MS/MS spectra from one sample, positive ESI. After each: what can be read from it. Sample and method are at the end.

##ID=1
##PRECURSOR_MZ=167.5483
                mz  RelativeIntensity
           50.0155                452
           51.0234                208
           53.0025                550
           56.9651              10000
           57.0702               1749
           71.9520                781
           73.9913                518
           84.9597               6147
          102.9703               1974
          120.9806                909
Reads as inorganic or metal-containing ion. Confidence 0.80. tR 7.7 min.

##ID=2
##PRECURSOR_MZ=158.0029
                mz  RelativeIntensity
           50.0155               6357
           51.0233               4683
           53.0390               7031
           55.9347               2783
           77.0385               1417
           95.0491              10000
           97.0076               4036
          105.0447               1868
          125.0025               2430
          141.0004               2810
No formula scored well. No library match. tR 7.7 min.

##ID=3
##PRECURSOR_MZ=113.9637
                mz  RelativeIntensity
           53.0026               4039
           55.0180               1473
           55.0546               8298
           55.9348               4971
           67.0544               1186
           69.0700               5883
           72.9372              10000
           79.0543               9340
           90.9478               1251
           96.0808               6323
Probably not a sample metabolite as such: iron adduct ion, FeC2H4NO+. Confidence 0.93. tR 7.7 min.

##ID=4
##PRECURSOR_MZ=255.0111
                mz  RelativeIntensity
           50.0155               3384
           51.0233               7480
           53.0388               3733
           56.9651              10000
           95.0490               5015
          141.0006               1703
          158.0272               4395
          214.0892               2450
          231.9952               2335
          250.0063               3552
Fragments with one fitting formula: 53.0388 C4H5+, 51.0233 C4H3+. No formula scored well. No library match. tR 7.7 min.

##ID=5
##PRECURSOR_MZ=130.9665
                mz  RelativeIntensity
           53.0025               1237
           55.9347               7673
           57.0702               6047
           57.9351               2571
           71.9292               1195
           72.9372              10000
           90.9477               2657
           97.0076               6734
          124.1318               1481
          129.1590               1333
Reads as inorganic or metal-containing ion. Confidence 0.80. tR 7.7 min.

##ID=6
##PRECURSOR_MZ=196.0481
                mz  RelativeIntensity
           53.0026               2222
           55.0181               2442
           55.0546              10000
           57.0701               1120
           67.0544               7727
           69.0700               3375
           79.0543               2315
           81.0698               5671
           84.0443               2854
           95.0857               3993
Fragments with one fitting formula: 84.0443 C4H6NO+, 55.0181 C3H3O+. Commonly read as 84.0443 (glutamate or glutamine fragment), though other structures fit. No formula scored well. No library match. tR 7.7 min.

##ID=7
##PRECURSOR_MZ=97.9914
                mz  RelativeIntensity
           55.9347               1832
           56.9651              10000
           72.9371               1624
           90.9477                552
Reads as inorganic or metal-containing ion. Confidence 0.80. tR 7.7 min.

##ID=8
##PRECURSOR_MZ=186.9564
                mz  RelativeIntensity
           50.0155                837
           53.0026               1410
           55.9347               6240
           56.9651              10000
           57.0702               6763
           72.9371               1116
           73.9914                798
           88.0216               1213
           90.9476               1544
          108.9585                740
Reads as inorganic or metal-containing ion. Confidence 0.80. tR 7.7 min.

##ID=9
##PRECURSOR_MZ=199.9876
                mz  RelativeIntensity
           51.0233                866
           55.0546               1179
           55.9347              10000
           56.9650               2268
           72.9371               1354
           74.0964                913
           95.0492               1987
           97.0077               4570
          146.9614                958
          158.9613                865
Probably not a sample metabolite as such: iron adduct ion, FeC5H8N2O3+. Confidence 0.50. tR 7.7 min.

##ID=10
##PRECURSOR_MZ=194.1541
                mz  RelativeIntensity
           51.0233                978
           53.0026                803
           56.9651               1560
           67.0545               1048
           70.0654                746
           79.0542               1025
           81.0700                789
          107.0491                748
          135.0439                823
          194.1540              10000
Composition C12H20NO+; not identified further. Confidence 0.98. tR 7.7 min.
Structure candidates for C12H19NO [M+H]+, most likely first: 0.19 1-azatricyclo[7.3.1.05,13]tridecan-2-one, O=C1CCC2CCCC3CCCN1C32; 0.81 none of these
Peak formulas, by exact mass: m/z 51.0233 C4H3+; m/z 53.0026 C3HO+; m/z 67.0545 C5H7+; m/z 70.0654 C4H8N+; m/z 79.0542 C6H7+; m/z 81.0700 C6H9+; m/z 107.0491 C7H7O+ (C5H13N lost); m/z 194.1540 C12H20NO+ (precursor)

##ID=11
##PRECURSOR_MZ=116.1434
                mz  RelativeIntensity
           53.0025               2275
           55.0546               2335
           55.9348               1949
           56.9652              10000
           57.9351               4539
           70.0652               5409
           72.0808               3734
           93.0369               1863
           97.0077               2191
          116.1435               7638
Composition C7H18N+; not identified further. A better scan would help confirm this. tR 7.7 min.

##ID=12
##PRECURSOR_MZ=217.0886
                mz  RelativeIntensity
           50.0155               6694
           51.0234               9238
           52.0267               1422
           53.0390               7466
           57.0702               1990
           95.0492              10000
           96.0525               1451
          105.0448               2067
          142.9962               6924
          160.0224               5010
Fragments with one fitting formula: 95.0492 C6H7O+, 57.0702 C4H9+, 53.0390 C4H5+, 51.0234 C4H3+. Tentative formulas, best first: C10H17O3S+ (score 0.50, explains 51%). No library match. tR 7.7 min.

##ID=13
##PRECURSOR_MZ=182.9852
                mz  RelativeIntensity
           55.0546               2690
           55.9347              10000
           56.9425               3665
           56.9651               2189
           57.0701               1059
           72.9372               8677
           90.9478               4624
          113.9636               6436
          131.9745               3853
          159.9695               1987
Reads as inorganic or metal-containing ion. Confidence 0.80. tR 7.7 min.

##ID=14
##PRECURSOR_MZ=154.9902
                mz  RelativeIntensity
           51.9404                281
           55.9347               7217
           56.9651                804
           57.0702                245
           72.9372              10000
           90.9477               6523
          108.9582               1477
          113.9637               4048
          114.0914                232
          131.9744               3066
Reads as inorganic or metal-containing ion. Confidence 0.80. tR 7.8 min.

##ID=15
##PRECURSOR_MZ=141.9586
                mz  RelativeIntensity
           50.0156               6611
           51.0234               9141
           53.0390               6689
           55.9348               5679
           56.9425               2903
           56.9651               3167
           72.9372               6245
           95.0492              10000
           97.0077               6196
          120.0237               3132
Probably not a sample metabolite as such: iron adduct ion, FeC3H4NO2+. Confidence 0.97. tR 7.8 min.

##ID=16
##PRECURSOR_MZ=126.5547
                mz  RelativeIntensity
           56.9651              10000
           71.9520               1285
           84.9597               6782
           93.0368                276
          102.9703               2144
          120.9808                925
Reads as inorganic or metal-containing ion. Confidence 0.80. tR 7.8 min.

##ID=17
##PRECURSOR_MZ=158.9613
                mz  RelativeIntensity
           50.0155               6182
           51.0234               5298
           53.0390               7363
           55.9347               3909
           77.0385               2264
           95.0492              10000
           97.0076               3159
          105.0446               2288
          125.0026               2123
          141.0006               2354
No formula scored well. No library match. tR 7.8 min.

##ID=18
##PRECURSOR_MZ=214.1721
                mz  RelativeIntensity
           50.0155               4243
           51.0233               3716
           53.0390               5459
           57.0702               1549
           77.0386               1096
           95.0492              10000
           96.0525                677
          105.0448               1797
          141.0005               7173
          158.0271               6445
No formula scored well. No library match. tR 7.8 min.

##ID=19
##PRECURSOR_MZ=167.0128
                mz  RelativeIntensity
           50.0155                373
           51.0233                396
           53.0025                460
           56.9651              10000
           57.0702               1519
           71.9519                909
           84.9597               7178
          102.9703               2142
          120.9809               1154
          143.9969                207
Reads as inorganic or metal-containing ion. Confidence 0.80. tR 7.8 min.

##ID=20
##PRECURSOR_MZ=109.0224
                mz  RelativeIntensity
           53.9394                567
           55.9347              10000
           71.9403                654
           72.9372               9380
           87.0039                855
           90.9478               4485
Reads as inorganic or metal-containing ion. Confidence 0.80. tR 7.8 min.

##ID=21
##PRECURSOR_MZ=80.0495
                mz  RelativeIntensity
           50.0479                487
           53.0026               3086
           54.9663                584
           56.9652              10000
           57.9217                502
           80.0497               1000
Composition C5H6N+; not identified further. May be an in-source fragment. Some main peaks are unassigned, so the spectrum may be mixed. tR 7.8 min.

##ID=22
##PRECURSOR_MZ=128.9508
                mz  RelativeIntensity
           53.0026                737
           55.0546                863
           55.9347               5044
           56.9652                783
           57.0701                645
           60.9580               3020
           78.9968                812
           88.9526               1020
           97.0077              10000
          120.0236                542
Probably not a sample metabolite as such: iron adduct ion, FeC2H3NO2+. Confidence 0.97. tR 7.8 min.

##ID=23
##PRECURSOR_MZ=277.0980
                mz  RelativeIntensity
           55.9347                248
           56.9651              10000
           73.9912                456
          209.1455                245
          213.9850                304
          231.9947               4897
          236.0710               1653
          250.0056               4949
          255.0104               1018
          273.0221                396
Probably not a sample metabolite as such: calcium adduct ion, CaC14H18N2Na+. Confidence 0.79. tR 7.8 min.

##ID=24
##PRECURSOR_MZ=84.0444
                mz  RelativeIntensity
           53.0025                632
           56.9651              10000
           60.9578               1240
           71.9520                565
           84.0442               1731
Composition C4H6NO+; not identified further. May be an in-source fragment. Some main peaks are unassigned, so the spectrum may be mixed. tR 7.8 min.

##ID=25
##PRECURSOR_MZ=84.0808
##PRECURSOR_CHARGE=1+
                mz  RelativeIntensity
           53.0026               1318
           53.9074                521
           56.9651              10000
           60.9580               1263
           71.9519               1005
Reads as inorganic or metal-containing ion. A better scan would help confirm this. Confidence 0.78. tR 7.9 min.

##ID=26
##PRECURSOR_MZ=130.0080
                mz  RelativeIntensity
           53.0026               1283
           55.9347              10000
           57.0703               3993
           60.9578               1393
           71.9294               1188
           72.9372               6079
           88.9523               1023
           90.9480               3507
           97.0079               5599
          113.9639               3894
Reads as inorganic or metal-containing ion. Confidence 0.80. tR 7.9 min.

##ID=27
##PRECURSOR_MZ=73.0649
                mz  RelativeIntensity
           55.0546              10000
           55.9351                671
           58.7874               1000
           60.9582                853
Likely formula C4H8O ([M+H]+, ion C4H9O+). Likely class: Organooxygen compounds. Confidence 0.97. tR 7.9 min.
Structure candidates for C4H8O [M+H]+, most likely first: 0.17 2-methylpropanal, CC(C)C=O; 0.07 3-Buten-1-ol, C=CCCO; 0.06 Cyclobutanol, OC1CCC1; 0.06 Butanone, CCC(C)=O; 0.64 none of these
Peak formulas, by exact mass: m/z 55.0546 C4H7+ (H2O lost)

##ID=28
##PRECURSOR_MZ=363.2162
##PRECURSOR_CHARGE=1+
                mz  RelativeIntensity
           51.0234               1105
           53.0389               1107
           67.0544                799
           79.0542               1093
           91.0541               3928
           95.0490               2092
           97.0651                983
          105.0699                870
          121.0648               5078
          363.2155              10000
[M+H]+ of C21H30O5; a weak lead is 18-hydroxycorticosterone, CC12CCC(=O)C=C1CCC1C2C(O)CC2(CO)C(C(=O)CO)CCC12 or something close to it. Likely class: Steroids and steroid derivatives. Confidence 0.51. tR 7.9 min.
Structure candidates for C21H30O5 [M+H]+, most likely first: 0.30 Hydrocortisone, CC12CCC(=O)C=C1CCC1C2C(O)CC2(C)C1CCC2(O)C(=O)CO; 0.17 18-hydroxycorticosterone, CC12CCC(=O)C=C1CCC1C2C(O)CC2(CO)C(C(=O)CO)CCC12; 0.06 CC12CCC(=O)C=C1CCC1C2C(O)CC23COC(O)(CO)C2CCC13; 0.05 CC12CCC(=O)C=C1CCC1C2C(O)CC2(C)C1CCC21OC1(O)CO; 0.04 CC(=O)C1C(O)C(O)C2C3CCC4=CC(=O)CCC4(C)C3C(O)CC12C; 0.38 none of these
Peak formulas, by exact mass: m/z 51.0234 C4H3+; m/z 53.0389 C4H5+; m/z 67.0544 C5H7+; m/z 79.0542 C6H7+; m/z 91.0541 C7H7+; m/z 95.0490 C6H7O+; m/z 97.0651 C6H9O+; m/z 105.0699 C8H9+; m/z 121.0648 C8H9O+; m/z 363.2155 C21H31O5+ (precursor)

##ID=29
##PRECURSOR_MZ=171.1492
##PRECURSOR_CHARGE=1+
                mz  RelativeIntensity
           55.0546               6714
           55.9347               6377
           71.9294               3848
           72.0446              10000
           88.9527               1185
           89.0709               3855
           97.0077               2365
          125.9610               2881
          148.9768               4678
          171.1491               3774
Likely formula C9H18N2O ([M+H]+, ion C9H19N2O+). tR 7.9 min.

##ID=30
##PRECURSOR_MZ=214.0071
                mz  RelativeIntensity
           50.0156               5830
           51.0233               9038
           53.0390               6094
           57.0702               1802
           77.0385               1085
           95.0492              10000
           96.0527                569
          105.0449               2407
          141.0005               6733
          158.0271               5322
No formula scored well. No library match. tR 7.9 min.

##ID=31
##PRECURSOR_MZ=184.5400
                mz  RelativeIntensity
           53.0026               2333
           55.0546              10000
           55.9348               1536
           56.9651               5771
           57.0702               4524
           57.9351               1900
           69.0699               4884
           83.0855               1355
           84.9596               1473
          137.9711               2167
No formula scored well. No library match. tR 7.9 min.

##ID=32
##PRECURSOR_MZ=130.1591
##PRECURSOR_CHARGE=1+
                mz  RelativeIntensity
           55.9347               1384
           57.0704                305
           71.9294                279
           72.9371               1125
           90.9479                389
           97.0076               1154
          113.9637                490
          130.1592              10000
Tentative composition C8H20N+. tR 7.9 min.

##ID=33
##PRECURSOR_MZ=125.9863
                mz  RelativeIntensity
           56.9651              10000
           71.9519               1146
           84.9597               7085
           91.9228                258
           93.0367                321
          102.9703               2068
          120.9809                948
Reads as inorganic or metal-containing ion. Confidence 0.80. tR 8.0 min.

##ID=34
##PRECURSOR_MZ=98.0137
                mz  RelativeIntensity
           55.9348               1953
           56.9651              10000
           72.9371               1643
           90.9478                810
Reads as inorganic or metal-containing ion. Confidence 0.80. tR 8.0 min.

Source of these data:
Organism: Homo sapiens
Instrument: Q Exactive
Material: plasma
Clinical group: first episode psychosis
Title: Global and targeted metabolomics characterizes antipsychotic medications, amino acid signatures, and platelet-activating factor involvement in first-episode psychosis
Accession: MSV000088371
